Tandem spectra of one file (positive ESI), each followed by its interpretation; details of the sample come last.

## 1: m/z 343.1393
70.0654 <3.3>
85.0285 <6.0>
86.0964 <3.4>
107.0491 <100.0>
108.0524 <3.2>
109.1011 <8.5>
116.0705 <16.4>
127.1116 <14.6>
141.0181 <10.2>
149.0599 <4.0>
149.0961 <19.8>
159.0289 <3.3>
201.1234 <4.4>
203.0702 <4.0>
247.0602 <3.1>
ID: Low-mass fragments fit 149.0961 C10H13O+, 127.1116 C8H15O+, 116.0705 C5H10NO2+, 109.1011 C8H13+, 107.0491 C7H7O+. Candidate ion formulas, none certain: C17H19N4O4+ (score 0.50, explains 94%). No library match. It comes off at 124 s.

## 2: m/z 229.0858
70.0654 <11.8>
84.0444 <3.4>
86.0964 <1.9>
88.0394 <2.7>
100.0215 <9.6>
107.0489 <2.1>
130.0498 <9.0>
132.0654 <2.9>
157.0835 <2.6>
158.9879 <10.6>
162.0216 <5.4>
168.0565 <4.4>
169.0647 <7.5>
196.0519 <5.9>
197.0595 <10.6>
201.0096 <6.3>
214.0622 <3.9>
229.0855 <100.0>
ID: Precursor loses CH4O to 197.0595, C2H4O2 to 169.0647. Low-mass fragments fit 86.0964 C5H12N+, 84.0444 C4H6NO+, 70.0654 C4H8N+. No confident formula. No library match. It comes off at 124 s.

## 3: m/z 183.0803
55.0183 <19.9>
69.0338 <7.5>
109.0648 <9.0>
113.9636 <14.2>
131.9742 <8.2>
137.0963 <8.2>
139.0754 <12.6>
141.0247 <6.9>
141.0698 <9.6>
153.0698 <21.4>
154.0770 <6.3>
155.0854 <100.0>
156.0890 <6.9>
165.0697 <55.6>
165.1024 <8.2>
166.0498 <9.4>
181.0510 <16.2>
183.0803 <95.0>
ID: Precursor loses H2O to 165.0697, CO to 155.0854, CH2O to 153.0698. C13H11O+; most likely C13H10O as [M+H]+. No structure assigned. It comes off at 127 s.

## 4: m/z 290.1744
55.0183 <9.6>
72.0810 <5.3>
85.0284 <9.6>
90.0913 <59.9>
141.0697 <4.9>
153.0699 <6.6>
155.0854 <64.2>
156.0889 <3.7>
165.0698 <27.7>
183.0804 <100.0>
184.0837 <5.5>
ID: Low-mass fragments fit 155.0854 C12H11+, 90.0913 C4H12NO+, 85.0284 C4H5O2+, 72.0810 C4H10N+, 55.0183 C3H3O+. Candidate ion formulas, none certain: C17H24NO3+ (score 0.29, explains 61%). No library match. It comes off at 128 s.

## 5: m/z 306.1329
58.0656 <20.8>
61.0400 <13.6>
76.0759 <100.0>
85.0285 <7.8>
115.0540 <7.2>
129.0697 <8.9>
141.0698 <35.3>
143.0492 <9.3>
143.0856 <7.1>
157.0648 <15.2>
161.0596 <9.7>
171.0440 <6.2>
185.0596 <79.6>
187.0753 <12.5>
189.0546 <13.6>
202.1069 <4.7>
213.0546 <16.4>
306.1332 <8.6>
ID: Tentative composition C16H20NO5+. It comes off at 128 s.

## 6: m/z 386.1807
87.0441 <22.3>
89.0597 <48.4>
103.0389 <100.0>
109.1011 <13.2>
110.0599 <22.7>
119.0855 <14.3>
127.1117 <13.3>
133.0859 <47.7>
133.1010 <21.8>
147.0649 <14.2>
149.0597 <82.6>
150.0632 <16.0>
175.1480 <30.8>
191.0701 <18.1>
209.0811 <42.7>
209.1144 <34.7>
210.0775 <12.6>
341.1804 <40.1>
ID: Low-mass fragments fit 133.0859 C6H13O3+, 110.0599 C6H8NO+, 103.0389 C4H7O3+, 89.0597 C4H9O2+, 87.0441 C4H7O2+. No confident formula. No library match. It comes off at 128 s.

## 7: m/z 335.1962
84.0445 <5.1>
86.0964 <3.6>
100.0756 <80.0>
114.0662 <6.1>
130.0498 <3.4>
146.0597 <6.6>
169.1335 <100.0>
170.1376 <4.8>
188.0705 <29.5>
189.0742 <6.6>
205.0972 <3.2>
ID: C18H27N2O4+; most likely C18H26N2O4 as [M+H]+. No structure assigned. It comes off at 129 s.

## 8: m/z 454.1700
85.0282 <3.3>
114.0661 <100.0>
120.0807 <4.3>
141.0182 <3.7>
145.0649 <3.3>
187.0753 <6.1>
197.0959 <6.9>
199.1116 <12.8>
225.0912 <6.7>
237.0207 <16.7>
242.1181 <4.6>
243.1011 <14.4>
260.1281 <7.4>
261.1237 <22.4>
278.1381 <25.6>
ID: Precursor loses C6H8O6 to 278.1381. Tentative composition C21H28NO10+. It comes off at 129 s.

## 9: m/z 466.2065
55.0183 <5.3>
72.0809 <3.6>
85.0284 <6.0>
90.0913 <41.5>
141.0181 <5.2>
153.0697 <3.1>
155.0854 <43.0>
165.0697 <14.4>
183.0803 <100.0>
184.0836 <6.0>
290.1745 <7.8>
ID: Low-mass fragments fit 155.0854 C12H11+, 90.0913 C4H12NO+, 85.0284 C4H5O2+, 55.0183 C3H3O+. Candidate ion formulas, none certain: C23H32NO9+ (score 0.73, explains 89%). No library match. It comes off at 131 s.

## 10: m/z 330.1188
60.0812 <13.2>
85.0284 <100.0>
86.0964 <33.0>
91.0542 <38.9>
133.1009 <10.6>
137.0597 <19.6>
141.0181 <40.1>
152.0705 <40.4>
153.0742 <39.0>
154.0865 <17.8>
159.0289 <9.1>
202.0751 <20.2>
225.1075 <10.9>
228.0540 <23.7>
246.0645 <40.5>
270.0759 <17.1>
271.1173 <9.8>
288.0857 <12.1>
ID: Precursor loses C6H8O6 to 154.0865. Tentative composition C14H20NO8+. It comes off at 132 s.

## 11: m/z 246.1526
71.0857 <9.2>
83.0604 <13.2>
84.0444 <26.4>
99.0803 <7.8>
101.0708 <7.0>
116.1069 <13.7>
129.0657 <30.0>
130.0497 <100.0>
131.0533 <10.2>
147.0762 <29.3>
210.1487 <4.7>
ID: Tentative composition C11H21N2O4+. The selected precursor is its M+1 isotope peak. It comes off at 132 s.

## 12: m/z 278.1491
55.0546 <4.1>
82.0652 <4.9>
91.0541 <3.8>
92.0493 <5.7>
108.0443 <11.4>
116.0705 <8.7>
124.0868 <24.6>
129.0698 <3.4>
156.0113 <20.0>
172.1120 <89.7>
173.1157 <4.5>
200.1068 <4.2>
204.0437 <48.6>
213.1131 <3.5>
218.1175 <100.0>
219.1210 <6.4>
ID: Low-mass fragments fit 172.1120 C12H14N+, 124.0868 C6H10N3+, 116.0705 C5H10NO2+, 108.0443 C6H6NO+, 92.0493 C6H6N+. No confident formula. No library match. It comes off at 134 s.

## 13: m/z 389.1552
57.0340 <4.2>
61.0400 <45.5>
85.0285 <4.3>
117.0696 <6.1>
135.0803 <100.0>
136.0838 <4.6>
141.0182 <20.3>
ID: Low-mass fragments fit 135.0803 C9H11O+, 117.0696 C9H9+. Candidate ion formulas, none certain: C16H25N2O9+ (score 0.85, explains 100%). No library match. It comes off at 137 s.

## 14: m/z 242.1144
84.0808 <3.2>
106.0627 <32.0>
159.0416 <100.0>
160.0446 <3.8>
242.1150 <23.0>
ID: Tentative composition C13H17NNaO2+. It comes off at 138 s.

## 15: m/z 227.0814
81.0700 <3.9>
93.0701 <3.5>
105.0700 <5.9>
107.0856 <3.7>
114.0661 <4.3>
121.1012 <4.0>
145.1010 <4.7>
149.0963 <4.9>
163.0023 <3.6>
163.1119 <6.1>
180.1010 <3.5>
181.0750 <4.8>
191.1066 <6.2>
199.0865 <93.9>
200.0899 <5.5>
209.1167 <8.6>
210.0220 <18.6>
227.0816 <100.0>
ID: Precursor loses CO to 199.0865. C13H11N2O2+; most likely C13H10N2O2 as [M+H]+. No structure assigned. It comes off at 154 s.

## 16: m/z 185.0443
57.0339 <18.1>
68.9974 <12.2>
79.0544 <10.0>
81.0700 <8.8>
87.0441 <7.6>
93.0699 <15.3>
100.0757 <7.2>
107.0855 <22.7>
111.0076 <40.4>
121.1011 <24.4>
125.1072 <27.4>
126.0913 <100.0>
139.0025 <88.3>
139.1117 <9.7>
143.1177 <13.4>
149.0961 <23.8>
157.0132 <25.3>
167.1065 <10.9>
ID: Precursor loses C2H4 to 157.0132, C2H6O to 139.0025. C8H9O5+; most likely C8H8O5 as [M+H]+. No structure assigned. It comes off at 156 s.

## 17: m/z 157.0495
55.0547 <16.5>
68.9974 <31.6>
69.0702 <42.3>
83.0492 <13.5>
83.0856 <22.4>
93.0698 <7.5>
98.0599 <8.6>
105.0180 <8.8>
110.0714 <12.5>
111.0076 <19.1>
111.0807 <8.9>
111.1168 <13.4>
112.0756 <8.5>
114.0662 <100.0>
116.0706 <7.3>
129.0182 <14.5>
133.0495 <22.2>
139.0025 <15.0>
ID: Precursor loses C2H4 to 129.0182, C2H6O to 111.0076, C2H2O3 to 83.0492. The ion is C7H9O4+. May be an in-source fragment. Much of the strong signal is not assigned to this ion. It comes off at 156 s.

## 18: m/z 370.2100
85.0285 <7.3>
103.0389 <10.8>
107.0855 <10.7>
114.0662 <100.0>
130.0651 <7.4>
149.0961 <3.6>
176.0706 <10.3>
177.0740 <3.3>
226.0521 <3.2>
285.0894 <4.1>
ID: Low-mass fragments fit 130.0651 C9H8N+, 114.0662 C4H8N3O+, 107.0855 C8H11+, 103.0389 C4H7O3+, 85.0285 C4H5O2+. No confident formula. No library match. It comes off at 158 s.

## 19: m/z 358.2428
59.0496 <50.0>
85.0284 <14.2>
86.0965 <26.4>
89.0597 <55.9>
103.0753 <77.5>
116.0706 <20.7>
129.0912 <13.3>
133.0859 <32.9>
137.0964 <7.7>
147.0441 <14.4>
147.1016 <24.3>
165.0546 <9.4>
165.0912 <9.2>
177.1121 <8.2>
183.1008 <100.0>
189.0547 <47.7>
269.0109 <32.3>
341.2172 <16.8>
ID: Precursor loses NH3 to 341.2172. Tentative composition C15H36NO8+. It comes off at 158 s.

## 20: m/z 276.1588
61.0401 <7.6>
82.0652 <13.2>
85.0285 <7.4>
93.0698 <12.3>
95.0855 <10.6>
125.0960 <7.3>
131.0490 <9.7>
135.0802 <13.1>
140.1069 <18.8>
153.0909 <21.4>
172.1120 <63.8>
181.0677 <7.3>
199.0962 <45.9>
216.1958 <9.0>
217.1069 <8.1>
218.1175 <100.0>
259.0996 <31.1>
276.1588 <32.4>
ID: C16H22NO3+; most likely C16H21NO3 as [M+H]+. No structure assigned. It comes off at 160 s.

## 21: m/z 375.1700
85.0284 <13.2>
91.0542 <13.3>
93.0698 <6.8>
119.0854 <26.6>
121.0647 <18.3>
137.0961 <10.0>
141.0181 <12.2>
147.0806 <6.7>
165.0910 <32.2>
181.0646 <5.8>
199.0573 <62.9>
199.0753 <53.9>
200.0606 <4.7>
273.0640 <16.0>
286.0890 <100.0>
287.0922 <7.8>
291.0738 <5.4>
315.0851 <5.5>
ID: Low-mass fragments fit 137.0961 C9H13O+, 121.0647 C8H9O+, 119.0854 C9H11+, 91.0542 C7H7+, 85.0284 C4H5O2+. No confident formula. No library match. It comes off at 160 s.

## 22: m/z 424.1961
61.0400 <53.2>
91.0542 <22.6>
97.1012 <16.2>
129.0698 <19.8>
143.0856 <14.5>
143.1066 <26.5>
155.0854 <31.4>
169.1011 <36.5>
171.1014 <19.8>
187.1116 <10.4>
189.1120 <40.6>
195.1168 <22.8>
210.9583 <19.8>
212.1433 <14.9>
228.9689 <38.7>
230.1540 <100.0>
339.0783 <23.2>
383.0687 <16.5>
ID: Low-mass fragments fit 169.1011 C13H13+, 155.0854 C12H11+, 143.1066 C8H15O2+, 129.0698 C10H9+, 91.0542 C7H7+. No confident formula. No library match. It comes off at 163 s.

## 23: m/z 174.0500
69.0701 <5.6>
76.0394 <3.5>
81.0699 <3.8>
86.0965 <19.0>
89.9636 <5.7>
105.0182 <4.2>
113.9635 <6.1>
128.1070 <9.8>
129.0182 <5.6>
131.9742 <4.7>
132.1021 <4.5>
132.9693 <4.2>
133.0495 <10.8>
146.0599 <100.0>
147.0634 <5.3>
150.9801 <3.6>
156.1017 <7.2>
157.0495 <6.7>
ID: No confident formula. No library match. It comes off at 163 s.

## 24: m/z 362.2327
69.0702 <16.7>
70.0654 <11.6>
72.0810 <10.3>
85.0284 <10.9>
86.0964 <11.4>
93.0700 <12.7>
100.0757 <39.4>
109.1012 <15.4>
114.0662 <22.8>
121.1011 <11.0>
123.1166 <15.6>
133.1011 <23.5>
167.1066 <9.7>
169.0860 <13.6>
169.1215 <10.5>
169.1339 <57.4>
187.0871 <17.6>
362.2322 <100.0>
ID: Tentative composition C21H32NO4+. This spectrum alone may not be enough to confirm it. It comes off at 163 s.

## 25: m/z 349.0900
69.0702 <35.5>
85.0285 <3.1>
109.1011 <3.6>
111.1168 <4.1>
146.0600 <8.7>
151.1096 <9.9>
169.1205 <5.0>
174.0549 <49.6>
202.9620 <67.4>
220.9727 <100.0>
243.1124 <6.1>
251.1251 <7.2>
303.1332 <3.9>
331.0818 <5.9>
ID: C12H22NaO8S+; most likely C12H22O8S as [M+Na]+. No structure assigned. It comes off at 164 s.

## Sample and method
Species: Homo sapiens
Acquired on: Q Exactive
Preparation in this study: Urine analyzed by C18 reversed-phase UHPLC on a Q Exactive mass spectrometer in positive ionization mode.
Run details: clinical group: type 1 diabetes; material: urine; method: C18 RP-UHPLC positive mode, Q Exactive
Title: SEED Grants - - Urine
Repository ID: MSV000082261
